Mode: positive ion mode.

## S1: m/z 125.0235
79.0184:100[C5H3O+ (loss of CH2O2)] 81.0340:2 97.0288:59[C5H5O2+ (loss of CO)] 125.0235:61[precursor]
Interpretation: Ion C6H5O3+, likely [M+H]+ of C6H4O3; structure open. Eluted at 3.6 min.
Possible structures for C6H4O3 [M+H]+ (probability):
- 2,5-Furandicarboxaldehyde, O=Cc1ccc(C=O)o1: 30%
- 2-oxopyran-4-carbaldehyde, O=Cc1ccoc(=O)c1: 13%
- oxepine-2,7-dione, O=c1ccccc(=O)o1: 10%
- 7,8-dioxabicyclo[4.2.0]octa-1,3,5-trien-2-ol, Oc1cccc2ooc12: 9%
- O=c1ccccoc1=O (in silico): 4%
- not listed: 34%

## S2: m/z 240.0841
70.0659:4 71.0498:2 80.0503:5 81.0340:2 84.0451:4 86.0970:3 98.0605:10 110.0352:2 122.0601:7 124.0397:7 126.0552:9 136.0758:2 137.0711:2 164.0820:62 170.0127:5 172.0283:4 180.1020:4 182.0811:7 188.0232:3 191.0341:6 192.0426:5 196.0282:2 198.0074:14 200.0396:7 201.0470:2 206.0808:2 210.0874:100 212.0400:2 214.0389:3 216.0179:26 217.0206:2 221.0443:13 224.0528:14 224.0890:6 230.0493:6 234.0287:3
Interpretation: Tentative composition C9H15NNaO5+. Another ion of the same compound would help confirm this. Eluted at 3.7 min.

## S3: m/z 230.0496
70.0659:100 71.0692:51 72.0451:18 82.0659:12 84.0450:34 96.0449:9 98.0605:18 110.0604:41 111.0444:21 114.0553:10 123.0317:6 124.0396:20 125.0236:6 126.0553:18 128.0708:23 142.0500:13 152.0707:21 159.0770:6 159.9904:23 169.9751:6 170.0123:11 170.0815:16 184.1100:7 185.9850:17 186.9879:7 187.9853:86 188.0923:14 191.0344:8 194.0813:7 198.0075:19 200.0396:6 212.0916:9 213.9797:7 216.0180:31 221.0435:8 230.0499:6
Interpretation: By mass alone: 170.0815 C8H12NO3+, 159.0770 C6H11N2O3+, 152.0707 C8H10NO2+, 142.0500 C6H8NO3+, 128.0708 C6H10NO2+, 126.0553 C6H8NO2+, 125.0236 C6H5O3+, 124.0396 C6H6NO2+, 114.0553 C5H8NO2+, 111.0444 C6H7O2+, 110.0604 C6H8NO+, 98.0605 C5H8NO+, 96.0449 C5H6NO+. Eluted at 3.7 min.

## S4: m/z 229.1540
70.0658:100[C4H8N+] 72.0450:3 84.0450:8[C4H6NO+] 96.0449:2 98.0605:2 114.0553:2 124.0395:6[C6H6NO2+] 126.0551:11[C6H8NO2+] 131.9744:2 147.0916:2 162.0313:2 169.9901:2 170.0106:3 175.0865:2 183.0364:2 183.1491:3 185.9848:14 192.0417:3 193.0970:3 198.0073:5 211.1076:3 212.0005:3 213.9796:6 216.0178:8 229.1545:23[precursor]
Interpretation: Composition C11H21N2O3+; not identified further. This scan alone may not settle the call. Eluted at 3.7 min.

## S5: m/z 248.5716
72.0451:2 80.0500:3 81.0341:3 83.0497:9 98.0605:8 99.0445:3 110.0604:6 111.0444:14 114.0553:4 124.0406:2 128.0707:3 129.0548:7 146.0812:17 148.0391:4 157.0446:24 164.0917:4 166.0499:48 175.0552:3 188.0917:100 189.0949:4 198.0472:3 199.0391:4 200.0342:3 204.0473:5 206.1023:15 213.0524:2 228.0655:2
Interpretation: No annotation. Eluted at 3.7 min.

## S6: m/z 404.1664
84.0450:47[C4H6NO+] 125.0236:2 126.0551:100[C6H8NO2+] 142.0499:6[C6H8NO3+] 152.0567:2 202.0710:16[C8H12NO5+]
Interpretation: Tentative composition C16H26N3O9+. Eluted at 3.7 min.

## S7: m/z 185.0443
79.0184:22[C5H3O+] 84.0450:3 85.0482:3 86.0969:7 96.0448:12 97.0288:26[C5H5O2+ (loss of C3H4O3)] 97.0481:18 98.0321:3 112.0396:5 113.0429:8 114.0552:3 115.0586:5 124.0395:9 125.0235:100[C6H5O3+ (loss of C2H4O2)] 125.0427:27 126.0268:3 139.0584:4 142.0499:7 143.0534:20 167.0536:3
Interpretation: Ion C8H9O5+, likely [M+H]+ of C8H8O5; structure open. Eluted at 3.7 min.

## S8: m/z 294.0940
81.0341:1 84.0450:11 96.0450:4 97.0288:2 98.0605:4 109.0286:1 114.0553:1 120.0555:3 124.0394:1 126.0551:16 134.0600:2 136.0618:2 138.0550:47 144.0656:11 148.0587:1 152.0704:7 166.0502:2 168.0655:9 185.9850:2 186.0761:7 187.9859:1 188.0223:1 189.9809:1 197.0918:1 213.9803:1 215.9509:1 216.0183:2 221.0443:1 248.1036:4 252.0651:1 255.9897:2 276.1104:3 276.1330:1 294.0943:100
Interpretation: By mass alone: 168.0655 C8H10NO3+, 152.0704 C8H10NO2+, 144.0656 C6H10NO3+, 138.0550 C7H8NO2+, 126.0551 C6H8NO2+, 98.0605 C5H8NO+, 84.0450 C4H6NO+. Commonly read as 84.0450 (glutamate or glutamine fragment), though other structures fit. Eluted at 3.7 min.

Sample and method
Source: Streptomyces sp. 11-1-2
Instrument: Q Exactive
Preparation in this study: Agar plate cultures extracted with ethyl acetate, dried, redissolved in methanol; Vanquish UHPLC, C18 column, water/acetonitrile with formic acid gradient, Q Exactive Orbitrap, mixed polarity mode.
This injection: time: 14 days; medium: yeast extract-malt extract-starch agar; material: agar culture ethyl acetate extract; strain: 11-1-2; genotype: wild type
Title: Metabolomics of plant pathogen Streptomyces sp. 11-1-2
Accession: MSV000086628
